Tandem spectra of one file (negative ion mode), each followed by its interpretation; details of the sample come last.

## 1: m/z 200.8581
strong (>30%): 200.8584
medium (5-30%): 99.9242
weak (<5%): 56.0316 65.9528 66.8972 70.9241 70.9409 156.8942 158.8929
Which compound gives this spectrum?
Likely inorganic or metal-containing ion. Estimated probability 0.80. tR 8.8 min. CE 21.5.

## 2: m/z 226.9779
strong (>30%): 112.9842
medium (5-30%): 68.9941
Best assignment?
Likely inorganic or metal-containing ion. Estimated probability 0.65. tR 8.8 min. CE 21.5.

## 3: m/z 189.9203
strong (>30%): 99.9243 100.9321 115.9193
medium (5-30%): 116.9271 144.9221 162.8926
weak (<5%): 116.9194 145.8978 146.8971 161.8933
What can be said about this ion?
Likely inorganic or metal-containing ion. Estimated probability 0.80. tR 8.8 min. CE 21.5.

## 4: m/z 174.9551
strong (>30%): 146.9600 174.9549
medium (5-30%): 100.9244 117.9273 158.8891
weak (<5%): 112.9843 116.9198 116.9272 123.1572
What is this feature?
Likely inorganic or metal-containing ion. Estimated probability 0.80. tR 8.8 min. CE 21.5.

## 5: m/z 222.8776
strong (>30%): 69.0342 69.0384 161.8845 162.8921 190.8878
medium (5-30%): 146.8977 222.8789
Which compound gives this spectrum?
Likely inorganic or metal-containing ion. Estimated probability 0.80. tR 8.8 min. CE 21.5.

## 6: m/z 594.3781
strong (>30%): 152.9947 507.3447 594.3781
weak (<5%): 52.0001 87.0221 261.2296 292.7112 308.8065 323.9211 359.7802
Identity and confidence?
Probably LPS 23:0, C29H58NO9P, as [M-H]-. Estimated probability 0.74. tR 8.8 min. CE 21.5.
Annotated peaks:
- m/z 152.9947 C3H6O5P-
- m/z 507.3447 C26H52O7P-
- m/z 594.3781 C29H57NO9P- precursor

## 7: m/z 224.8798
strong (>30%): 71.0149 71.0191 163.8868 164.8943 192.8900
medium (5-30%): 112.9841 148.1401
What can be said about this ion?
Likely inorganic or metal-containing ion. Estimated probability 0.80. tR 8.8 min. CE 21.5.

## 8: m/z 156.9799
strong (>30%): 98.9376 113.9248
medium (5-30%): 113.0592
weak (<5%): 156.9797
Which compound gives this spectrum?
Likely inorganic or metal-containing ion. Estimated probability 0.80. tR 8.8 min. CE 21.5.

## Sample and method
Organism or sample type: Solanum lycopersicum
Mass spectrometer: Thermo Q Exactive Plus Orbitrap
Extract: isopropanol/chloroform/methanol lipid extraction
Strain: Moneymaker
Treatment: control (no waterlogging)
Material: roots
Method: C30 reversed phase, negative mode
Sample: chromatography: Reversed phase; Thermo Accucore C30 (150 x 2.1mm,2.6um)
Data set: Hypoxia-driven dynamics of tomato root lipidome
